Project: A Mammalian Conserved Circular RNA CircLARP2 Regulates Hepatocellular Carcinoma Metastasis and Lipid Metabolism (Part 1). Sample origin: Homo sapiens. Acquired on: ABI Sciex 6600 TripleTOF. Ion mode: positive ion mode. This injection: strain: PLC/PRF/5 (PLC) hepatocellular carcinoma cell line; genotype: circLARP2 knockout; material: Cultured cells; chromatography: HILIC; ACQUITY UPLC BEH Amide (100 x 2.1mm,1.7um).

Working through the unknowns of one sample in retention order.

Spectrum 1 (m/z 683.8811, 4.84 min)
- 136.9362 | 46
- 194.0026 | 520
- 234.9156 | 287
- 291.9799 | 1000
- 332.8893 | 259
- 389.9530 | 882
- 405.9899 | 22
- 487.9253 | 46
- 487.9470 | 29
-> Likely inorganic or metal-containing ion. Estimated probability 0.80.

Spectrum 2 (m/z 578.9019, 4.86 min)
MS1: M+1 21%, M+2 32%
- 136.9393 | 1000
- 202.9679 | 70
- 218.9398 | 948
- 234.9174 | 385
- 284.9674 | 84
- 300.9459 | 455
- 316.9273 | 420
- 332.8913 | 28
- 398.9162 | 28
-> Likely inorganic or metal-containing ion. Estimated probability 0.80.

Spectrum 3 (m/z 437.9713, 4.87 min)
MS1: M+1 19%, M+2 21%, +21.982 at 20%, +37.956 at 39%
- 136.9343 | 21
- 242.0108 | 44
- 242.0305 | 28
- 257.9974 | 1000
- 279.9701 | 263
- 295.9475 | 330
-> Candidate ion formulas, none certain: C11H8N3O14S+ (88% of fragment height).

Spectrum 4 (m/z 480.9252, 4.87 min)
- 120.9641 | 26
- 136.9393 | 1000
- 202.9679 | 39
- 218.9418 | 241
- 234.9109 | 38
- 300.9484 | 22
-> Likely inorganic or metal-containing ion. Estimated probability 0.80.

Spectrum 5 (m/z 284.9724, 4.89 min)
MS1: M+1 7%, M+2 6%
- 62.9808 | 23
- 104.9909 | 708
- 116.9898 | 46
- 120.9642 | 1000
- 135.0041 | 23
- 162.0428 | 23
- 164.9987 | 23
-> Probably not a sample metabolite as such: salt cluster ion, C6H9O6Na3K+. A better scan would help confirm this. Estimated probability 0.94.

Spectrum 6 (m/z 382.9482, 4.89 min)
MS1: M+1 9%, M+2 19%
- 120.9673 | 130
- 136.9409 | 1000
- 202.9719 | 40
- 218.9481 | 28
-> Likely inorganic or metal-containing ion. Estimated probability 0.80.

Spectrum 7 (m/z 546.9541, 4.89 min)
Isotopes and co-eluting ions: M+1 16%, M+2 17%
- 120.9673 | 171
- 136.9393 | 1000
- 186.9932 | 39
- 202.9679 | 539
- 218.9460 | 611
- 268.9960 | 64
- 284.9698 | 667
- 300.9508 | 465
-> Likely inorganic or metal-containing ion. Estimated probability 0.80.

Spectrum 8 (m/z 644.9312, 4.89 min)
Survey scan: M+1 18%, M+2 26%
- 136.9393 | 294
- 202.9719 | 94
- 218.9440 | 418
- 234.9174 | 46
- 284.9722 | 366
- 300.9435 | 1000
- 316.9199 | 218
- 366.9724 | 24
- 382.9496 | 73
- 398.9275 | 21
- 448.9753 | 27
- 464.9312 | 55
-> Likely inorganic or metal-containing ion. Estimated probability 0.80.

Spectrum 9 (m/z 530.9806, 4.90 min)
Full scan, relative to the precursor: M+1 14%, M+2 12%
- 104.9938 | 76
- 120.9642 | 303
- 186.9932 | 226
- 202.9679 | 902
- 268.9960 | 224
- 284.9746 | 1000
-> Likely inorganic or metal-containing ion. Estimated probability 0.80.

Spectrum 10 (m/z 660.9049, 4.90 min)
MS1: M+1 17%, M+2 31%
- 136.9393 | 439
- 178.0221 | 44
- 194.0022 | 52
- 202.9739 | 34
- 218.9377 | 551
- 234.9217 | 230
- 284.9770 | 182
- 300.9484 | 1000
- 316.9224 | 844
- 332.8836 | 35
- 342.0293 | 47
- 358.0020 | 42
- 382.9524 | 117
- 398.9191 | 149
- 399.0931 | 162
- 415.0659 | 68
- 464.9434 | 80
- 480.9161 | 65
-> Likely inorganic or metal-containing ion. Estimated probability 0.80.

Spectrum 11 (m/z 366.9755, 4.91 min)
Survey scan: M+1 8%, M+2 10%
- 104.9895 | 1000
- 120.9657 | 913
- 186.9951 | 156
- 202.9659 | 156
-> Probably not a sample metabolite as such: salt cluster ion, C6H12O10PNa4+. Estimated probability 0.93.

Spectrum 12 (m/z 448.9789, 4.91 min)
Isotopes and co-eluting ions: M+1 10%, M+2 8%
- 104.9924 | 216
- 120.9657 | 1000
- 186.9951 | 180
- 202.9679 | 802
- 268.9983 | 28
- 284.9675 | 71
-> Likely inorganic or metal-containing ion. Estimated probability 0.80.

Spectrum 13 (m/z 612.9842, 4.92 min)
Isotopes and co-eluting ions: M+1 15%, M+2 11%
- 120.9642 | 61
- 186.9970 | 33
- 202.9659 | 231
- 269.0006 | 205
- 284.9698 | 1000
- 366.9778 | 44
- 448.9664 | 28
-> Likely inorganic or metal-containing ion. Estimated probability 0.80.

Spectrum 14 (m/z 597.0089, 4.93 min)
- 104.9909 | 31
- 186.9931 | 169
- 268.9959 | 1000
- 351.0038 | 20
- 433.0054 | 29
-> Probably not a sample metabolite as such: salt cluster ion, C14H21O14Na8+. Estimated probability 0.89.

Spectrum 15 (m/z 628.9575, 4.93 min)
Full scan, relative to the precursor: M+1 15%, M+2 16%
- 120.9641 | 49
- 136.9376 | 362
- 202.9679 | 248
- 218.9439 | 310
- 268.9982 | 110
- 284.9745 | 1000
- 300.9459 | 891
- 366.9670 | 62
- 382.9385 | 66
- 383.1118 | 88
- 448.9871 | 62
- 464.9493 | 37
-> Likely inorganic or metal-containing ion. Estimated probability 0.80.

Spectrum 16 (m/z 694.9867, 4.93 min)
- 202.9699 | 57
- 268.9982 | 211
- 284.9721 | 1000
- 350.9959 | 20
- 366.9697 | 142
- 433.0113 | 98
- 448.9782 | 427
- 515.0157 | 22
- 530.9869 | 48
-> Likely inorganic or metal-containing ion. Estimated probability 0.80.

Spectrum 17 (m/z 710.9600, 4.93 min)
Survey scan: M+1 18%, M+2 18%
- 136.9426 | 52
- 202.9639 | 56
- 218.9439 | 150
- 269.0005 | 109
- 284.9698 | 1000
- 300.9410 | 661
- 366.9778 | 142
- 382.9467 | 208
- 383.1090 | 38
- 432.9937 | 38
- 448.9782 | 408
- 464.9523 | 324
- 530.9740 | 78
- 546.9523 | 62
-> Probably not a sample metabolite as such: salt cluster ion, C14H24O18PNa7K+. Estimated probability 0.92.

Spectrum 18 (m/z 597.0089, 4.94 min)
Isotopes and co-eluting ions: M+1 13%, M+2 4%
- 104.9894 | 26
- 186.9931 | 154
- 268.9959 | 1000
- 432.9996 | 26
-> Probably not a sample metabolite as such: salt cluster ion, C14H21O14Na8+. Estimated probability 0.89.

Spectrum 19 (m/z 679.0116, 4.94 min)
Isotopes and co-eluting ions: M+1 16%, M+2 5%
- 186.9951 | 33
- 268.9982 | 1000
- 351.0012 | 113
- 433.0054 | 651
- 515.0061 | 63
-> Probably not a sample metabolite as such: salt cluster ion, C16H24O16Na9+. Estimated probability 0.71.

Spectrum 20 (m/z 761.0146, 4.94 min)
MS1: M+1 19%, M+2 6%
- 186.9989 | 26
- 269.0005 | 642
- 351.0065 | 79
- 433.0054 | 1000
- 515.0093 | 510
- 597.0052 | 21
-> Probably not a sample metabolite as such: salt cluster ion, C18H27O18Na10+. Estimated probability 0.63.

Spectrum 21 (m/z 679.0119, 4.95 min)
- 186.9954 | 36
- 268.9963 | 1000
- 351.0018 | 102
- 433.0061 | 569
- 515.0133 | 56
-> Probably not a sample metabolite as such: salt cluster ion, C16H24O16Na9+. Estimated probability 0.71.

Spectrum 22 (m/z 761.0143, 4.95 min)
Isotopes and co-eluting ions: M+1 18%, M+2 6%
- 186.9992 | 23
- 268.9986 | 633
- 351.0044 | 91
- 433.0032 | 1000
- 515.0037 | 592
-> Probably not a sample metabolite as such: salt cluster ion, C18H27O18Na10+. Estimated probability 0.63.

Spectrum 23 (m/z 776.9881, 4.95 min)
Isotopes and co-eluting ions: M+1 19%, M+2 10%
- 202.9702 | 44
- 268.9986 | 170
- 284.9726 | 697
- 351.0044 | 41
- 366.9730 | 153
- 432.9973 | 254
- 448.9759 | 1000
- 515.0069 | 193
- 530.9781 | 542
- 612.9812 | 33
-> Probably not a sample metabolite as such: salt cluster ion, C18H27O18Na9K+. Estimated probability 0.59.

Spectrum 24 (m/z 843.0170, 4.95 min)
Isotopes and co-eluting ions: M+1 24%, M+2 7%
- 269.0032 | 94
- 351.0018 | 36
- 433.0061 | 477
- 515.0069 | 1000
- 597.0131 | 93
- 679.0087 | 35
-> Probably not a sample metabolite as such: salt cluster ion, C20H30O20Na11+. Estimated probability 0.88.

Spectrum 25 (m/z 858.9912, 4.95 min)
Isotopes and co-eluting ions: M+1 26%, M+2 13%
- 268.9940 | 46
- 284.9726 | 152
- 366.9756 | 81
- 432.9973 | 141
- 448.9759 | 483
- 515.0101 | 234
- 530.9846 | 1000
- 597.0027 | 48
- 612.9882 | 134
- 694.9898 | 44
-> Probably not a sample metabolite as such: salt cluster ion, C18H30O22PNa10+. Estimated probability 0.90.
